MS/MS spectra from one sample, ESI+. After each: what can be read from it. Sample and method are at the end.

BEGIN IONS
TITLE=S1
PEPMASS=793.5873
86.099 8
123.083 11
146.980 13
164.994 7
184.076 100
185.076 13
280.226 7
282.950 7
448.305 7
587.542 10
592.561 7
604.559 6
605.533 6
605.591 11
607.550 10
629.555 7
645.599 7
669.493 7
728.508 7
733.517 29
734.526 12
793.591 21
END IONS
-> A weak lead: SM 40:5;O4, C45H83N2O8P, [M+H-H2O]+. A better scan would help confirm this. It comes off at 12.7 min.
Fragment ions: 280.226 C17H30NO2+; 733.517 C43H74O7P+ (C2H8N2 lost); 793.591 C45H82N2O7P+ (precursor)

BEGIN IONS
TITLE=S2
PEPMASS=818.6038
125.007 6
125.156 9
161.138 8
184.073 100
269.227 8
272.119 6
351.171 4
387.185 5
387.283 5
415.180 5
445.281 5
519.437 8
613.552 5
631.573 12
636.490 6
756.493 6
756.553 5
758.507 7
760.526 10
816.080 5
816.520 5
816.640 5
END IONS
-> Likely the lipid PC O-40:7 (C48H84NO7P, [M+H]+). A better scan would help confirm this. It comes off at 12.8 min.
Fragment ions: 269.227 C20H29+; 351.171 C19H28O4P+; 631.573 C41H75O4+ (C7H10NO3P lost); 760.526 C44H75NO7P+ (C4H10 lost)

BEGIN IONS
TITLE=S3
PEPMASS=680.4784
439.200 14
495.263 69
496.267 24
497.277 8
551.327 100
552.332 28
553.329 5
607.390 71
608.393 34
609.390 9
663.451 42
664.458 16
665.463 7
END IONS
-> Best ion formula, uncertain: C42H67NO4P+. Class: Organic phosphoric acids and derivatives. It comes off at 13.0 min.
Fragment ions: 439.200 C26H32O4P+; 495.263 C30H40O4P+ (C12H27N lost); 551.327 C34H48O4P+ (C8H19N lost); 607.390 C38H56O4P+ (C4H11N lost); 663.451 C42H64O4P+ (NH3 lost)

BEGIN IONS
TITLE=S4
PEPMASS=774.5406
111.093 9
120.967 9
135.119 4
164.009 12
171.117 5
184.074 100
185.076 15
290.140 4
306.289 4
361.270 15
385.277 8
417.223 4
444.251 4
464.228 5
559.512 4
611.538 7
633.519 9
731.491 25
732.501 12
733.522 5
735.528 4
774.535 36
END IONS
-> The ion is C45H77NO7P+. A better scan would help confirm this. It comes off at 13.0 min.
Fragment ions: 120.967 C2H2O4P+; 135.119 C10H15+; 171.117 C13H15+; 444.251 C22H39NO6P+; 732.501 C42H71NO7P+ (C3H6 lost); 733.522 C43H74O7P+ (C2H3N lost); 735.528 C43H76O7P+ (C2HN lost)

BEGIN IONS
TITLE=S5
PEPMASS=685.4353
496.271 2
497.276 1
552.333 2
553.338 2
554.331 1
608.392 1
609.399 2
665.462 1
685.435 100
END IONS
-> Best ion formula, uncertain: C42H63NaO4P+. Class: Organic phosphoric acids and derivatives. This ion alone may not settle the call. It comes off at 13.0 min.
Fragment ions: 497.276 C28H43NaO4P+ (C14H20 lost); 553.338 C32H51NaO4P+ (C10H12 lost); 685.435 C42H63NaO4P+ (precursor)

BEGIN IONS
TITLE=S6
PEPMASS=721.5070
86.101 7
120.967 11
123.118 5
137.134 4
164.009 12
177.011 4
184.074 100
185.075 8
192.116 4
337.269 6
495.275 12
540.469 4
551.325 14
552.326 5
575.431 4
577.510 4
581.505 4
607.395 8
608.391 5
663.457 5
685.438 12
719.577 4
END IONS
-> Best ion formula, uncertain: C44H70N2O4P+. This ion alone may not settle the call. It comes off at 13.0 min.
Fragment ions: 123.118 C9H15+; 137.134 C10H17+; 495.275 C29H40N2O3P+; 551.325 C34H48O4P+ (C10H22N2 lost); 552.326 C33H47NO4P+ (C11H23N lost); 577.510 C39H65N2O+ (C5H5O3P lost); 607.395 C38H56O4P+ (C6H14N2 lost); 608.391 C37H55NO4P+ (C7H15N lost); 663.457 C42H64O4P+ (C2H6N2 lost)

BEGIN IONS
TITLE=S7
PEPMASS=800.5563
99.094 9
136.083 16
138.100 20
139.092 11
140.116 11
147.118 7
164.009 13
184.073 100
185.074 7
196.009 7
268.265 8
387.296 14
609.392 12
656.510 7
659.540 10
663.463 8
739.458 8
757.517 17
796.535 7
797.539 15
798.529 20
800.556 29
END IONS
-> Best ion formula, uncertain: C47H79NO7P+. A better scan would help confirm this. It comes off at 13.1 min.
Fragment ions: 147.118 C11H15+; 268.265 C17H34NO+; 609.392 C34H58O7P+ (C13H21N lost); 757.517 C45H74O7P+ (C2H5N lost); 800.556 C47H79NO7P+ (precursor)

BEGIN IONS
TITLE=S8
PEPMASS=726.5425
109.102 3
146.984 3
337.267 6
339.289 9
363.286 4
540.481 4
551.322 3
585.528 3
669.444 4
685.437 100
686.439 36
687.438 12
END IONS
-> The ion is C41H77NO7P+. A better scan would help confirm this. Much of the strong signal is not assigned to this ion. It comes off at 13.1 min.

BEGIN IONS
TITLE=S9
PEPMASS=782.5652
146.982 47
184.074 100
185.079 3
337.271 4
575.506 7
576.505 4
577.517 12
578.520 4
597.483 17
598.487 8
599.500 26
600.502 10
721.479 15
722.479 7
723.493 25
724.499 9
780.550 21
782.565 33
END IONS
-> Best ion formula, uncertain: C42H82NNaO8P+. It comes off at 13.1 min.
Fragment ions: 146.982 C2H5NaO4P+; 723.493 C39H73NaO8P+ (C3H9N lost); 782.565 C42H82NNaO8P+ (precursor)

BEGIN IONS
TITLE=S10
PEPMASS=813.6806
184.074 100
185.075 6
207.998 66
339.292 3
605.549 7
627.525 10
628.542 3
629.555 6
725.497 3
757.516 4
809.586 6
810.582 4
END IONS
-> Ion C47H94N2O6P+, likely [M+H]+ of C47H93N2O6P; structure open. It comes off at 13.2 min.
Fragment ions: 627.525 C36H72N2O4P+ (C11H22O2 lost)

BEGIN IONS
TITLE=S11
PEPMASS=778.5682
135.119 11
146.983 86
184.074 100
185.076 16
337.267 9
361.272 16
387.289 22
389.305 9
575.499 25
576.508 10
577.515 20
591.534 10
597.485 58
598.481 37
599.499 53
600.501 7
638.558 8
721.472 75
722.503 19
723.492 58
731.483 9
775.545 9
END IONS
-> Best ion formula, uncertain: C45H81NO7P+. A better scan would help confirm this. It comes off at 13.2 min.
Fragment ions: 135.119 C10H15+; 361.272 C23H37O3+; 387.289 C25H39O3+; 389.305 C25H41O3+; 576.508 C33H71NO4P+

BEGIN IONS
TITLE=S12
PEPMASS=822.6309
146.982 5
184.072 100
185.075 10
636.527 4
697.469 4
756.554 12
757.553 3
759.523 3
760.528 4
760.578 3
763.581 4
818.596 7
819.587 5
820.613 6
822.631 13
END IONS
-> Ion C48H89NO7P+, likely [M+H]+ of C48H88NO7P; structure open. It comes off at 13.2 min.

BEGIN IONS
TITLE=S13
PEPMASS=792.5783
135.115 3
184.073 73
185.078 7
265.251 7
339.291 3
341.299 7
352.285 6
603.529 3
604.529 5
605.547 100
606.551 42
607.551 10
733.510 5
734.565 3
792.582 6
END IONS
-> Best ion formula, uncertain: C42H83NO10P+. A better scan would help confirm this. It comes off at 13.2 min.
Fragment ions: 265.251 C18H33O+; 352.285 C21H38NO3+; 604.529 C38H70NO4+ (C4H13O6P lost); 733.510 C39H74O10P+ (C3H9N lost); 792.582 C42H83NO10P+ (precursor)

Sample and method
Source: Homo sapiens
MS platform: maXis
Study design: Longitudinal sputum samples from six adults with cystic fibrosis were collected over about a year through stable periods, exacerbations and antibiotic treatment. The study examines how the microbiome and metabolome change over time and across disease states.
Clinical group: cystic fibrosis
Method: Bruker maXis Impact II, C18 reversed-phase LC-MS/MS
Material: sputum
Extract: ethyl acetate and methanol
Study: Longitudinal CF Sputum Samples
Tags: Cystic Fibrosis
